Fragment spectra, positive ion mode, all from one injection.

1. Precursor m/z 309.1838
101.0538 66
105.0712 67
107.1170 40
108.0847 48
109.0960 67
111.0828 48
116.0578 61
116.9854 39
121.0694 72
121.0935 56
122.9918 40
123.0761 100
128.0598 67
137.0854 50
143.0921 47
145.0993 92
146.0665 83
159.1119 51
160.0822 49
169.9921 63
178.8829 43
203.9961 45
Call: No annotation. It comes off at 1718 s.

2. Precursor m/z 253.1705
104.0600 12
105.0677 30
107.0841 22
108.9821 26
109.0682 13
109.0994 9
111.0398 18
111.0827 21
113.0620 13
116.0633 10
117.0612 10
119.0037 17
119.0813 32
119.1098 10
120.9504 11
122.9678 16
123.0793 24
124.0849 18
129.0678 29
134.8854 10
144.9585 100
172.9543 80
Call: No annotation. It comes off at 1725 s.

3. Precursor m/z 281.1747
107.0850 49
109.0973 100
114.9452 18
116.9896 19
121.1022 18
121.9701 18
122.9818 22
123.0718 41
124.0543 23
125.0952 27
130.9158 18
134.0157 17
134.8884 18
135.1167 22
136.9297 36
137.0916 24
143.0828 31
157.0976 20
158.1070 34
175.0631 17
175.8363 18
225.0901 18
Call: Tentative composition C16H25O4+. Some main peaks are unassigned, so the spectrum may be mixed. It comes off at 1727 s.

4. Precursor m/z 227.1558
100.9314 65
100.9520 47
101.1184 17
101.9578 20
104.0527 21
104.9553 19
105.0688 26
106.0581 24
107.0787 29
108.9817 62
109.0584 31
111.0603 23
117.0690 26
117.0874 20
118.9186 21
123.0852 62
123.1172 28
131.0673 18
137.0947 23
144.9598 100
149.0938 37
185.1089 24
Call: Mass differences fit C3H6 to 185.1089. By mass alone: 123.1172 C9H15+. It comes off at 1730 s.

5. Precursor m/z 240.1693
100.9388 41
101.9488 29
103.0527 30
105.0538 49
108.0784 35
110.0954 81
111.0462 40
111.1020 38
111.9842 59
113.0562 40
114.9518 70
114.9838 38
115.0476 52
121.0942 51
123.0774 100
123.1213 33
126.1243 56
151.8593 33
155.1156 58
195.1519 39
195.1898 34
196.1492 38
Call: No confident match or formula. It comes off at 1732 s.

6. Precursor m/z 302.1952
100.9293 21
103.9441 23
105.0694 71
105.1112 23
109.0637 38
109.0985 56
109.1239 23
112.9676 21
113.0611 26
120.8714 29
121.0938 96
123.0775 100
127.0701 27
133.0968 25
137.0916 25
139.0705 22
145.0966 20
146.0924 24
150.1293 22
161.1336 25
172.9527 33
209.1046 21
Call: Tentative composition C15H28NO5+. The call may need more than this one scan. Some main peaks are unassigned, so the spectrum may be mixed. It comes off at 1735 s.

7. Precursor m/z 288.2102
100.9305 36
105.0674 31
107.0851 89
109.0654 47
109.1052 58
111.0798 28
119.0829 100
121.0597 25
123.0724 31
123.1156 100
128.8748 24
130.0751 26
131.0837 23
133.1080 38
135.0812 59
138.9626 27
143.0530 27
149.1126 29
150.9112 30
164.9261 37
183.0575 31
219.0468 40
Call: Unknown. It comes off at 1739 s.

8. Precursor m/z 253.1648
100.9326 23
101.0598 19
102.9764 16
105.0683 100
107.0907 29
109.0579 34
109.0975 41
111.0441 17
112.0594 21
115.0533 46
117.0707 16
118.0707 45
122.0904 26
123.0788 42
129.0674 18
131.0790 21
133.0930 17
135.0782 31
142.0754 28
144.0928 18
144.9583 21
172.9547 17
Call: Not annotated. It comes off at 1740 s.

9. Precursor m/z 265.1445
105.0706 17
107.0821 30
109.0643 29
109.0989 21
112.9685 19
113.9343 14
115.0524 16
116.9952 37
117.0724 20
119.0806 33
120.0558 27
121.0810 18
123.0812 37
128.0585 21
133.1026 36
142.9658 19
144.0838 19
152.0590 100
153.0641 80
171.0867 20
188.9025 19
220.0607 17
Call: C15H21O4+; most likely C15H20O4 as [M+H]+. No structure assigned. Some main peaks are unassigned, so the spectrum may be mixed. It comes off at 1741 s.

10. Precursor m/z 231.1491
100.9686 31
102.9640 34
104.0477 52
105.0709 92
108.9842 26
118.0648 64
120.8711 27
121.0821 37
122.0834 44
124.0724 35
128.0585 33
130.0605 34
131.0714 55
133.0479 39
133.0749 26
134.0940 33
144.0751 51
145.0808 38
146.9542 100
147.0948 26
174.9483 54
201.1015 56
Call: Tentative composition C14H19N2O+. Some main peaks are unassigned, so the spectrum may be mixed. It comes off at 1748 s.

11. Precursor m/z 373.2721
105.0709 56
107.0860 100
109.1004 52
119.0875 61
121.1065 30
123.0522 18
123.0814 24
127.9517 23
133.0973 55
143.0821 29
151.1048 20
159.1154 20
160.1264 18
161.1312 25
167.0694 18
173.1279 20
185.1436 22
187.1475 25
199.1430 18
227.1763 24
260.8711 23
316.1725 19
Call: Composition C24H37O3+; not identified further. This scan alone may not settle the call. Some main peaks are unassigned, so the spectrum may be mixed. It comes off at 1752 s.

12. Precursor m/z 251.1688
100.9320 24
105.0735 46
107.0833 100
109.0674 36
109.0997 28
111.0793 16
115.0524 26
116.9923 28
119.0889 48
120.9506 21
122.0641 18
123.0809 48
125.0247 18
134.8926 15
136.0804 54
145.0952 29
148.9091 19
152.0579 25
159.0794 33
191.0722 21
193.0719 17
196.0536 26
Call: No confident match or formula. It comes off at 1756 s.

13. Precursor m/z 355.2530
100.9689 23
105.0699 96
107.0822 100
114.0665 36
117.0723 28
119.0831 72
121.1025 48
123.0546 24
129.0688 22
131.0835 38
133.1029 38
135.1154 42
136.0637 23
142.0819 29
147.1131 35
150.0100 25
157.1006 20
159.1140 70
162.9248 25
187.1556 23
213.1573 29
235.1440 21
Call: By mass alone: 105.0699 C8H9+. It comes off at 1758 s.

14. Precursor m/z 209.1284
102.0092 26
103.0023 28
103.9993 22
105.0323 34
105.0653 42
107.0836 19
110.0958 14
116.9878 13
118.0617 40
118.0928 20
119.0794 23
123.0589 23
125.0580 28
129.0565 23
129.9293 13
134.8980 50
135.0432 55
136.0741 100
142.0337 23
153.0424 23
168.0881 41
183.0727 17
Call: Tentative composition C11H17N2O2+. Some main peaks are unassigned, so the spectrum may be mixed. It comes off at 1761 s.

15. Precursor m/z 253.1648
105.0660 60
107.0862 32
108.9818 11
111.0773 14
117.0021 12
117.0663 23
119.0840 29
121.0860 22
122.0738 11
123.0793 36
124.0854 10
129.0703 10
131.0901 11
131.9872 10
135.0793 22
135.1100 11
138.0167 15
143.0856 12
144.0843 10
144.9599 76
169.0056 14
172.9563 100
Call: By mass alone: 121.0860 C5H13O3+. It comes off at 1765 s.

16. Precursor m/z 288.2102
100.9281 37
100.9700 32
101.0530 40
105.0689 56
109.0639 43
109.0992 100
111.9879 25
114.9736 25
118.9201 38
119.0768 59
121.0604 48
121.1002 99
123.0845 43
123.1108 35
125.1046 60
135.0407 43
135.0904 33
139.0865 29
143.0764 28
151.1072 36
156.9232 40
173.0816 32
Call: Unassigned. It comes off at 1768 s.

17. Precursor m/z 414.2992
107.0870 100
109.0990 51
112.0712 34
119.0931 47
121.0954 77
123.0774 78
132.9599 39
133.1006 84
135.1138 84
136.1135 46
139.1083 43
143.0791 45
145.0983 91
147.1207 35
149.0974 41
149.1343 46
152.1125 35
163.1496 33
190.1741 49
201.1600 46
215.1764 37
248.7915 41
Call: By mass alone: 149.0974 C10H13O+. It comes off at 1771 s.

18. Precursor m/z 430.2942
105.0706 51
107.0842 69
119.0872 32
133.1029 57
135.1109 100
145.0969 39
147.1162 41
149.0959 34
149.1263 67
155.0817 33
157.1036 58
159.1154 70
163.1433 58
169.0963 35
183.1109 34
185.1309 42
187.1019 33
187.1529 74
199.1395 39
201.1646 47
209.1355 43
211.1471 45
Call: Tentative composition C26H40NO4+. Some main peaks are unassigned, so the spectrum may be mixed. It comes off at 1774 s.

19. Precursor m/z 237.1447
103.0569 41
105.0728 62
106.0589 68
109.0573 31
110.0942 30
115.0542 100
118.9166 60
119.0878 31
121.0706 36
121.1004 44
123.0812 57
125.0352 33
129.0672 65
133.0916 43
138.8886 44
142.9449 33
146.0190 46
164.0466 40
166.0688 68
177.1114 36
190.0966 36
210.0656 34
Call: Not annotated. It comes off at 1775 s.

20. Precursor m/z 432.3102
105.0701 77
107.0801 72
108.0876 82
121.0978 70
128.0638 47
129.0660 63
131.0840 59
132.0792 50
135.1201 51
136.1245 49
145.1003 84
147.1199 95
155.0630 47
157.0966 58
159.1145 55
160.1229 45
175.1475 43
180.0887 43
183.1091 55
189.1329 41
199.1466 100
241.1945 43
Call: Tentative composition C26H42NO4+. This scan alone may not settle the call. Some main peaks are unassigned, so the spectrum may be mixed. It comes off at 1776 s.

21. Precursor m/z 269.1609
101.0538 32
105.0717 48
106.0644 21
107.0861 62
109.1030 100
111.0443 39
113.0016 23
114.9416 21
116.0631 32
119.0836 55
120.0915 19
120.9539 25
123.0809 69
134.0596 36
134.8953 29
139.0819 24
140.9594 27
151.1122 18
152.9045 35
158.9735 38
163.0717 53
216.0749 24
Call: Unassigned. It comes off at 1786 s.

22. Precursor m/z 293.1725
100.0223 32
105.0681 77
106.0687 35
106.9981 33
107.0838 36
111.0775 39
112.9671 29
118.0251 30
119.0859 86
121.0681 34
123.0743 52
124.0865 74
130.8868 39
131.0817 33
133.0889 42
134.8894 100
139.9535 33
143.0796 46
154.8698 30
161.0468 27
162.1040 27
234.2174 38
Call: Tentative composition C17H25O4+. This scan alone may not settle the call. Some main peaks are unassigned, so the spectrum may be mixed. It comes off at 1788 s.

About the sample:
Listed for the study as a whole: rat, mouse
Acquired on: 6530 QTOF/MS
Preparation in this study: Plasma samples from orally dosed animals analysed by LC-MS/MS on an Agilent 6530 QTOF.
Time: 4 h
Material: plasma
Title: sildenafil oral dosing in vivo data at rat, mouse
